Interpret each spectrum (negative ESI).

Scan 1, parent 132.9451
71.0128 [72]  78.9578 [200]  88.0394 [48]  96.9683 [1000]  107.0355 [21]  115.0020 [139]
Likely inorganic or metal-containing ion. Confidence 0.80.

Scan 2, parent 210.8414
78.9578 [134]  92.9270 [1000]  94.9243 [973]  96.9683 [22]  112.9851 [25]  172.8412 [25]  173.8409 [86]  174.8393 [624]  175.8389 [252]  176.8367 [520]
Likely inorganic or metal-containing ion. Confidence 0.80.

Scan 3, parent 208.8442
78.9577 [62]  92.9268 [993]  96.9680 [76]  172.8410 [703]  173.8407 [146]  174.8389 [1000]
Likely inorganic or metal-containing ion. Confidence 0.80.

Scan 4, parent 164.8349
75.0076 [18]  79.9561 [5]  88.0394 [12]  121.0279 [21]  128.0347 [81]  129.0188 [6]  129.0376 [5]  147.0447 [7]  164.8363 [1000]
Unassigned.

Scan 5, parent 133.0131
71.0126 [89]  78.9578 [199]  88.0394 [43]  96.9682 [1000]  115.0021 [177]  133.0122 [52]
Ion formula C4H5O5-; adduct and structure open. Some main peaks are unassigned, so the spectrum may be mixed.

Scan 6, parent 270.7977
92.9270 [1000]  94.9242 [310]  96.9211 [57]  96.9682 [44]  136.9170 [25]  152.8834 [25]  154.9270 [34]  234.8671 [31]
Likely inorganic or metal-containing ion. Confidence 0.80.

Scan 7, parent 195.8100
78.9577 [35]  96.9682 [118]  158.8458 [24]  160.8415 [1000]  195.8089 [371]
Likely inorganic or metal-containing ion. Confidence 0.80.

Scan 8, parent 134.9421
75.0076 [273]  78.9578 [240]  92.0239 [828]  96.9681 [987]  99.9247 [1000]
No annotation.

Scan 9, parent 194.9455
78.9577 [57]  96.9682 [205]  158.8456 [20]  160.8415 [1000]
Likely inorganic or metal-containing ion. Confidence 0.80.

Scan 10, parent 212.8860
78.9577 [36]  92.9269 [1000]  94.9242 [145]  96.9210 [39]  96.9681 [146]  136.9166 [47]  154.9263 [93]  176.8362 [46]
Likely inorganic or metal-containing ion. Confidence 0.80.

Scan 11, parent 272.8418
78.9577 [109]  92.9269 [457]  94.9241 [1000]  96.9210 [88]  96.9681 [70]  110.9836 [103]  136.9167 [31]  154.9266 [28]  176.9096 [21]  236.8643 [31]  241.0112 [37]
Likely inorganic or metal-containing ion. Confidence 0.80.

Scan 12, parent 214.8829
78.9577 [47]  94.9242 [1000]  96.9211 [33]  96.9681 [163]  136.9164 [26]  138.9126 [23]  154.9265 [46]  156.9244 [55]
Likely inorganic or metal-containing ion. Confidence 0.80.

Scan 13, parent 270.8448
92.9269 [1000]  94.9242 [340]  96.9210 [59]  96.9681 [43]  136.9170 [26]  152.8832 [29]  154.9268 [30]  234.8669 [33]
Likely inorganic or metal-containing ion. Confidence 0.80.

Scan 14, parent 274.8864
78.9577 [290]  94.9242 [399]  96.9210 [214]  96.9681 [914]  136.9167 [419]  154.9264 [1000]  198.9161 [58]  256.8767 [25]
Likely inorganic or metal-containing ion. Confidence 0.80.

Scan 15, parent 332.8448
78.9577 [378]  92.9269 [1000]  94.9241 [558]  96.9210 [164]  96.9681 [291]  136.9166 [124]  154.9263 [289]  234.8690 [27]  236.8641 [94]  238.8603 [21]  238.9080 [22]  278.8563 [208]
Likely inorganic or metal-containing ion. Confidence 0.80.

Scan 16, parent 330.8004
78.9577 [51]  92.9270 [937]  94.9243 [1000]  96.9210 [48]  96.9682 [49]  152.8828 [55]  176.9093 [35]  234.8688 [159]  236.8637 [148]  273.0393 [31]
Likely inorganic or metal-containing ion. Confidence 0.80.

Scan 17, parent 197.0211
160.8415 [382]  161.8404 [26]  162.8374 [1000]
Likely inorganic or metal-containing ion. Confidence 0.80.

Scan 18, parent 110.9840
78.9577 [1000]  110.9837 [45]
[M-H]- of CH5O4P, probably Methyl dihydrogen phosphate, COP(=O)(O)O. Confidence 0.81.
Candidates for CH5O4P [M-H]-, with the chance of each: Methyl dihydrogen phosphate, COP(=O)(O)O (0.81); something else (0.19)
Peaks: 110.9837 CH4O4P- (precursor); 78.9577 O3P- metaphosphate

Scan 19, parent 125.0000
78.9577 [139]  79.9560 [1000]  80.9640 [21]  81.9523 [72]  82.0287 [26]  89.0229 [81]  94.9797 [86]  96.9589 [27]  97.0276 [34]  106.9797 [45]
Likely inorganic or metal-containing ion. Confidence 0.80.

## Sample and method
Species named by the depositors: Rattus norvegicus
Acquired on: Thermo Q Exactive HF-X Orbitrap
Sample metadata: method: negative ion mode, reversed phase HSS T3; material: Rat H9C2 cell line; chromatography: Reversed phase; ACQUITY UPLC HSS T3 (100 x 2.1mm,1.8um)
Study: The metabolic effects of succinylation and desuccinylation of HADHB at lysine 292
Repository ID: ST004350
